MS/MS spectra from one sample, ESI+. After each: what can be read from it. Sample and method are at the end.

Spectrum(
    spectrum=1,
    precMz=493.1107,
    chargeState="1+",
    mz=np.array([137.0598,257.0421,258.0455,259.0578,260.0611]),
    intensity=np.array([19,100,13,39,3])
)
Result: Ion formula probably C24H22NaO10+. (p = 0.55). Retention time: 228 s.
Assigned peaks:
  137.0598 C8H9O2+
  257.0421 C12H10NaO5+
  259.0578 C12H12NaO5+

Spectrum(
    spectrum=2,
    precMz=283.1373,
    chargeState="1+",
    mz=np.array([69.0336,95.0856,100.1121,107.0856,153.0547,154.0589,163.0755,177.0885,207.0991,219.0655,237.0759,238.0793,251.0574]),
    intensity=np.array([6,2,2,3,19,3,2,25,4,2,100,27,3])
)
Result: Fragments with one fitting formula: 153.0547 C8H9O3+, 69.0336 C4H5O+. Retention time: 228 s.

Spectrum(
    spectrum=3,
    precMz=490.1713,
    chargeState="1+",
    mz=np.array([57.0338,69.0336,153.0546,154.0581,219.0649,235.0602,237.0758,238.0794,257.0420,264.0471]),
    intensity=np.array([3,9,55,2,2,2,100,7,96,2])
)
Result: Ion formula probably C24H28NO10+. This ion alone may not settle the call. (p = 0.54). Retention time: 229 s.
Assigned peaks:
  69.0336 C4H5O+
  153.0546 C8H9O3+
  237.0758 C12H13O5+

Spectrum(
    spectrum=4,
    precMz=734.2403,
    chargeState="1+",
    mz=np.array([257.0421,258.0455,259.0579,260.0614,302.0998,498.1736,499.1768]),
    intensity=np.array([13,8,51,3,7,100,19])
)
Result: Formula candidates: C36H41NNaO14+ (score 0.17, explains 100%). Retention time: 229 s.

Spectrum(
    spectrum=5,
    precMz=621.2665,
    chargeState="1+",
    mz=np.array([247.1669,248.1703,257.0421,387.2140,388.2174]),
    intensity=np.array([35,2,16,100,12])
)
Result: Formula candidates: C33H42NaO10+ (score 0.66, explains 94%). Top candidate: [M+Na]+ of C33H42O10. Under C33H42NaO10+: fragment formulas: 387.2140 C21H32NaO5+, 257.0421 C12H10NaO5+, 247.1669 C14H24NaO2+. Retention time: 232 s.

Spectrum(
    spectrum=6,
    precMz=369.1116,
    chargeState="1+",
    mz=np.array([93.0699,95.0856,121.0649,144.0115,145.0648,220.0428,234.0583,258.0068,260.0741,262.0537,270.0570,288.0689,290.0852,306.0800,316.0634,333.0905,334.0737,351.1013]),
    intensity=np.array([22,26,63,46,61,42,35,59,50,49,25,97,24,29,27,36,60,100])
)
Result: Ion C16H21N2O6S+, likely [M+H]+ of C16H20N2O6S; structure open. (p = 0.85). Retention time: 236 s.
Assigned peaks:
  93.0699 C7H9+
  95.0856 C7H11+
  121.0649 C8H9O+
  144.0115 C5H6NO2S+
  145.0648 C10H9O+
  220.0428 C11H10NO2S+
  234.0583 C12H12NO2S+
  258.0068 C9H8NO6S+
  260.0741 C14H14NO2S+
  262.0537 C13H12NO3S+
  288.0689 C15H14NO3S+ (loss of CH7NO3)
  290.0852 C15H16NO3S+ (loss of CH5NO3)
  306.0800 C15H16NO4S+ (loss of CH5NO2)
  316.0634 C16H14NO4S+ (loss of 2 H2O + NH3)
  333.0905 C16H17N2O4S+ (loss of 2 H2O)
  334.0737 C16H16NO5S+ (loss of H2O + NH3)
  351.1013 C16H19N2O5S+ (loss of H2O)

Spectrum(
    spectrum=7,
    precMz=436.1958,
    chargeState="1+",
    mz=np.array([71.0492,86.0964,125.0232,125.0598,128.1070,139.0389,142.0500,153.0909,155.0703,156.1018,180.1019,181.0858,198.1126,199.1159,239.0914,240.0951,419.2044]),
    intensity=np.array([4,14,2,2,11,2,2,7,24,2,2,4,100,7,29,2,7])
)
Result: Ion formula probably C22H30NO8+. (p = 0.70). Retention time: 238 s.
Assigned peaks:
  86.0964 C5H12N+
  128.1070 C7H14NO+
  153.0909 C9H13O2+
  155.0703 C8H11O3+
  181.0858 C10H13O3+
  198.1126 C10H16NO3+
  239.0914 C12H15O5+

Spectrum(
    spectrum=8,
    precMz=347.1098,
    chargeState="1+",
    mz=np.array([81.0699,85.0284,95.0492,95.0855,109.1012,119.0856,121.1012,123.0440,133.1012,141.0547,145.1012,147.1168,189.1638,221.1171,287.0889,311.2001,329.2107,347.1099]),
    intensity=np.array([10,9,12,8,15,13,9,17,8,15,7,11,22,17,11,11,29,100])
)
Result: Ion formula probably C16H20NaO7+. This ion alone may not settle the call. (p = 0.88). Retention time: 240 s.
Assigned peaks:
  81.0699 C6H9+
  85.0284 C4H5O2+
  95.0492 C6H7O+
  95.0855 C7H11+
  109.1012 C8H13+
  119.0856 C9H11+
  123.0440 C7H7O2+
  133.1012 C10H13+
  141.0547 C7H9O3+
  145.1012 C11H13+
  147.1168 C11H15+
  221.1171 C13H17O3+
  287.0889 C14H16NaO5+ (loss of C2H4O2)
  347.1099 C16H20NaO7+ (precursor)

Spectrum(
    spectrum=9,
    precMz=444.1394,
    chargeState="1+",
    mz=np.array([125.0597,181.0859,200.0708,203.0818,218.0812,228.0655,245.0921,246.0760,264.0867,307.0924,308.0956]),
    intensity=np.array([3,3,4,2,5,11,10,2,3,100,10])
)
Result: Formula candidates: C21H22N3O8+ (score 0.50, explains 87%). Top candidate: [M+H]+ of C21H21N3O8. Under C21H22N3O8+: fragment formulas: 307.0924 C14H15N2O6+, 245.0921 C13H13N2O3+, 228.0655 C13H10NO3+, 218.0812 C12H12NO3+. Retention time: 244 s.

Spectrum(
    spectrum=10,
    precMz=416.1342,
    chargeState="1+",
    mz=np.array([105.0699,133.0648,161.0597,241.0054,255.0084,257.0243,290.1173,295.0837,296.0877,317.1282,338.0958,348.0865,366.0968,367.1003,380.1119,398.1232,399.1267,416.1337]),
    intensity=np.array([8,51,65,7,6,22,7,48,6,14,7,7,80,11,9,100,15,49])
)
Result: Ion formula probably C21H22NO8+. (p = 0.83). Retention time: 244 s.
Assigned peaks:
  105.0699 C8H9+
  133.0648 C9H9O+
  161.0597 C10H9O2+
  290.1173 C19H16NO2+
  295.0837 C17H13NO4+•
  348.0865 C20H14NO5+ (loss of CH8O3)
  366.0968 C20H16NO6+ (loss of CH6O2)
  380.1119 C21H18NO6+ (loss of 2 H2O)
  398.1232 C21H20NO7+ (loss of H2O)
  416.1337 C21H22NO8+ (precursor)

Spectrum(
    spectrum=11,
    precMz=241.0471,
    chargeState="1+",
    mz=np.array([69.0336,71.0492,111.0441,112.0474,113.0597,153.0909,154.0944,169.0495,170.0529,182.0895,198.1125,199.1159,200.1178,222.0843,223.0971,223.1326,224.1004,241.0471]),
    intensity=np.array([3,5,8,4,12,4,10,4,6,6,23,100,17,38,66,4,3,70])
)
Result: Fragments with one fitting formula: 113.0597 C6H9O2+, 111.0441 C6H7O2+. Retention time: 252 s.

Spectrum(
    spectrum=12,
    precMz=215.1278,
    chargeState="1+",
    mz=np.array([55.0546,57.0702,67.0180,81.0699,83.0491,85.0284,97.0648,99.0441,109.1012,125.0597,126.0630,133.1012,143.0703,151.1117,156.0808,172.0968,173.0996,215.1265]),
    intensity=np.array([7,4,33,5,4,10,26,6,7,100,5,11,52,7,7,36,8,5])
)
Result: Ion C11H19O4+, likely [M+H]+ of C11H18O4; structure open. (p = 0.88). Retention time: 253 s.
Assigned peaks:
  55.0546 C4H7+
  57.0702 C4H9+
  67.0180 C4H3O+
  81.0699 C6H9+
  85.0284 C4H5O2+
  97.0648 C6H9O+
  99.0441 C5H7O2+
  109.1012 C8H13+
  125.0597 C7H9O2+ (loss of C4H10O2)
  133.1012 C10H13+ (loss of CH6O4)
  143.0703 C7H11O3+ (loss of C4H8O)
  151.1117 C10H15O+ (loss of CH2O2 + H2O)
  215.1265 C11H19O4+ (precursor)

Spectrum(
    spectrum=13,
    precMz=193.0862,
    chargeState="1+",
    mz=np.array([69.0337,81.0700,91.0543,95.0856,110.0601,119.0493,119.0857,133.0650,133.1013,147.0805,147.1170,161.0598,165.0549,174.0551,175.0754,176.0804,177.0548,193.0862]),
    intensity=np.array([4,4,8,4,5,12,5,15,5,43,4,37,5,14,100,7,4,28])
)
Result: Composition C11H13O3+; not identified further. A better scan would help confirm this. (p = 0.97). Retention time: 281 s.
Assigned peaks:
  91.0543 C7H7+
  95.0856 C7H11+ (loss of C4H2O3)
  119.0493 C8H7O+ (loss of C3H6O2)
  119.0857 C9H11+ (loss of C2H2O3)
  133.0650 C9H9O+ (loss of C2H4O2)
  147.0805 C10H11O+ (loss of CH2O2)
  161.0598 C10H9O2+ (loss of CH4O)
  165.0549 C9H9O3+ (loss of C2H4)
  175.0754 C11H11O2+ (loss of H2O)
  177.0548 C10H9O3+ (loss of CH4)
  193.0862 C11H13O3+ (precursor)

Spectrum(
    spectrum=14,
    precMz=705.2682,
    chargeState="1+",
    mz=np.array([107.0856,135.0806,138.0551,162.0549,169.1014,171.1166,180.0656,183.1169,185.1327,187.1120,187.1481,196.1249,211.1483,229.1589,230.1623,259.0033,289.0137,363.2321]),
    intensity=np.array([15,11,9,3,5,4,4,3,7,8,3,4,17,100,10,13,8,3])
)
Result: Formula candidates: C34H45N2O12S+ (score 0.18, explains 100%). Fragments with one fitting formula: 169.1014 C13H13+, 138.0551 C7H8NO2+, 135.0806 C9H11O+, 107.0856 C8H11+. Retention time: 281 s.

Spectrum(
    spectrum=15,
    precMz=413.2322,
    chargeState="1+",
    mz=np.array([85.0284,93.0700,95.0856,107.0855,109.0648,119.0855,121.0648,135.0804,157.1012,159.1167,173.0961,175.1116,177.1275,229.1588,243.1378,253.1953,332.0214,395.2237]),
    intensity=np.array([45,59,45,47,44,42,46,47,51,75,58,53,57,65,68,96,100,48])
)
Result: Composition C25H33O5+; not identified further. (p = 1.00). Retention time: 292 s.
Assigned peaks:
  85.0284 C4H5O2+
  93.0700 C7H9+
  95.0856 C7H11+
  107.0855 C8H11+
  109.0648 C7H9O+
  119.0855 C9H11+
  121.0648 C8H9O+
  135.0804 C9H11O+
  157.1012 C12H13+
  159.1167 C12H15+
  173.0961 C12H13O+
  175.1116 C12H15O+
  177.1275 C12H17O+
  229.1588 C16H21O+
  243.1378 C16H19O2+
  253.1953 C19H25+

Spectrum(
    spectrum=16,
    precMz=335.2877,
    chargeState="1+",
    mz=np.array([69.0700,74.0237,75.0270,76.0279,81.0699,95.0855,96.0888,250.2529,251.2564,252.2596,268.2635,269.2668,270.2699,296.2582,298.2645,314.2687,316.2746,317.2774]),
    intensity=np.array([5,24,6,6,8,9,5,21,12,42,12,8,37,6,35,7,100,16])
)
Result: Fragments with one fitting formula: 95.0855 C7H11+, 81.0699 C6H9+, 74.0237 C2H4NO2+, 69.0700 C5H9+. Retention time: 294 s.

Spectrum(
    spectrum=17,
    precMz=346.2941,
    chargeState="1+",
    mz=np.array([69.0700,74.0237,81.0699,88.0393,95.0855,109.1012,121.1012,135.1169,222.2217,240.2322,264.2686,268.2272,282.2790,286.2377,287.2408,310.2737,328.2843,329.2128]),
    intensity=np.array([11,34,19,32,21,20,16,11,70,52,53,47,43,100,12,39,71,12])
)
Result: Ion C19H40NO4+, likely [M+H]+ of C19H39NO4; structure open. (p = 0.86). Retention time: 295 s.
Assigned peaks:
  69.0700 C5H9+
  74.0237 C2H4NO2+
  81.0699 C6H9+
  88.0393 C3H6NO2+
  95.0855 C7H11+
  109.1012 C8H13+
  135.1169 C10H15+
  240.2322 C15H30NO+
  264.2686 C18H34N+ (loss of CH6O4)
  268.2272 C16H30NO2+ (loss of C3H10O2)
  282.2790 C18H36NO+ (loss of CH2O2 + H2O)
  286.2377 C16H32NO3+ (loss of C3H8O)
  310.2737 C19H36NO2+ (loss of 2 H2O)
  328.2843 C19H38NO3+ (loss of H2O)

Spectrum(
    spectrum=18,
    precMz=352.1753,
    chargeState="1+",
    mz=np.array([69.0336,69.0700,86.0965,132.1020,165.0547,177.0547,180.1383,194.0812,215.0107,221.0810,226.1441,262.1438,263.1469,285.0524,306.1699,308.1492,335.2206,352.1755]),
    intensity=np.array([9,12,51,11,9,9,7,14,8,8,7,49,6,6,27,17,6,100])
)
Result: Ion C18H26NO6+, likely [M+H]+ of C18H25NO6; structure open. Likely class: Carboxylic acids and derivatives. (p = 0.81). Retention time: 303 s.
Assigned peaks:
  69.0336 C4H5O+
  69.0700 C5H9+
  86.0965 C5H12N+
  132.1020 C6H14NO2+
  165.0547 C9H9O3+
  177.0547 C10H9O3+
  180.1383 C11H18NO+
  194.0812 C10H12NO3+
  221.0810 C12H13O4+
  226.1441 C12H20NO3+
  262.1438 C15H20NO3+ (loss of C3H6O3)
  306.1699 C17H24NO4+ (loss of CH2O2)
  308.1492 C16H22NO5+ (loss of C2H4O)
  352.1755 C18H26NO6+ (precursor)

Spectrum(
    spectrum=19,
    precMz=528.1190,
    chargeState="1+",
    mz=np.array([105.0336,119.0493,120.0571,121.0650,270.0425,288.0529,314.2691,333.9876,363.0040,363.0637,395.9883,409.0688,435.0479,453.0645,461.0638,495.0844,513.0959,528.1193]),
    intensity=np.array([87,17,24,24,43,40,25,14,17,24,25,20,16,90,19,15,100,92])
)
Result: Formula candidates: C26H21F3N3O4S+ (score 0.42, explains 95%). Fragments with one fitting formula: 121.0650 C8H9O+. Retention time: 308 s.

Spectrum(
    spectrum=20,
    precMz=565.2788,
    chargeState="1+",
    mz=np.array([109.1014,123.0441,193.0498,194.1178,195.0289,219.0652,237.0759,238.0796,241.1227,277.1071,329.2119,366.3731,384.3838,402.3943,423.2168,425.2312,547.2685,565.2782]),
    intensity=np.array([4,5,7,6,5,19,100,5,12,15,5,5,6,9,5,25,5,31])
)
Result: Formula candidates: C27H42N4O7P+ (score 0.18, explains 87%). Fragments with one fitting formula: 123.0441 C7H7O2+. Retention time: 314 s.

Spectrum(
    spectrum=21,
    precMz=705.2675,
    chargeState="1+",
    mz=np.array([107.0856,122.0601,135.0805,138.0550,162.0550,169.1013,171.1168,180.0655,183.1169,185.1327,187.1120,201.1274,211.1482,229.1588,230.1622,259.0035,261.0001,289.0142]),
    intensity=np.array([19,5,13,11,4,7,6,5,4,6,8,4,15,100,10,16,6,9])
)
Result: Fragments with one fitting formula: 171.1168 C13H15+, 169.1013 C13H13+, 138.0550 C7H8NO2+, 135.0805 C9H11O+, 107.0856 C8H11+. Retention time: 319 s.

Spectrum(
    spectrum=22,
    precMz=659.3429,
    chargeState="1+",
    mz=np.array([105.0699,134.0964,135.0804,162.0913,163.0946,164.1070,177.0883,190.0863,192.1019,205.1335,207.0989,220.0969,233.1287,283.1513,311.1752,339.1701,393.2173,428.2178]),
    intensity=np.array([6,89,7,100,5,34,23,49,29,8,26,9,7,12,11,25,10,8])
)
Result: Ion formula probably C36H51O11+. A better scan would help confirm this. Some main peaks are unassigned, so the spectrum may be mixed. Retention time: 319 s.

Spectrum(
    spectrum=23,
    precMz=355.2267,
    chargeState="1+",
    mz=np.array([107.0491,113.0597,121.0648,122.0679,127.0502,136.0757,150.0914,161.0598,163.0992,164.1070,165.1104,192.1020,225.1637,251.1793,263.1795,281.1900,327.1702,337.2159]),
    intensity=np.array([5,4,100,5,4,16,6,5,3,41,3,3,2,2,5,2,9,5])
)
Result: Ion formula probably C23H31O3+. (p = 0.83). Retention time: 321 s.
Assigned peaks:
  107.0491 C7H7O+
  121.0648 C8H9O+
  161.0598 C10H9O2+
  263.1795 C20H23+ (loss of C3H8O3)
  337.2159 C23H29O2+ (loss of H2O)

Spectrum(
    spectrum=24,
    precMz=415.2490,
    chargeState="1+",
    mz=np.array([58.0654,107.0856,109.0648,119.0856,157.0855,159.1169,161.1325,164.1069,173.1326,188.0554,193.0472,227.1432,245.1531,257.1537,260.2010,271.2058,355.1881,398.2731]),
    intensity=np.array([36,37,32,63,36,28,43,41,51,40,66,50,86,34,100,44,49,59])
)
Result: Fragments with one fitting formula: 173.1326 C13H17+, 164.1069 C10H14NO+, 161.1325 C12H17+, 159.1169 C12H15+, 119.0856 C9H11+, 109.0648 C7H9O+, 107.0856 C8H11+, 58.0654 C3H8N+. Retention time: 322 s.

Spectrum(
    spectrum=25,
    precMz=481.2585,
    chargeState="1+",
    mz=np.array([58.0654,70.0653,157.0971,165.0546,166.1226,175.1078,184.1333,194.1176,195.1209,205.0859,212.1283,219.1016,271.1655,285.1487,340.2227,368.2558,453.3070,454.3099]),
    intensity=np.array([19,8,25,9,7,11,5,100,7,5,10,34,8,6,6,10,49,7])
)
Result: Fragments with one fitting formula: 166.1226 C10H16NO+, 157.0971 C7H13N2O2+, 70.0653 C4H8N+, 58.0654 C3H8N+. Retention time: 327 s.

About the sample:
Organism or sample type: Alternaria
Mass spectrometer: Q Exactive
Material: fungal culture extract
Extract: ethyl acetate
Method: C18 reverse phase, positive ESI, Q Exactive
Time: 3 weeks
Dataset: Chemical and Genetic Fungal Diversity
MassIVE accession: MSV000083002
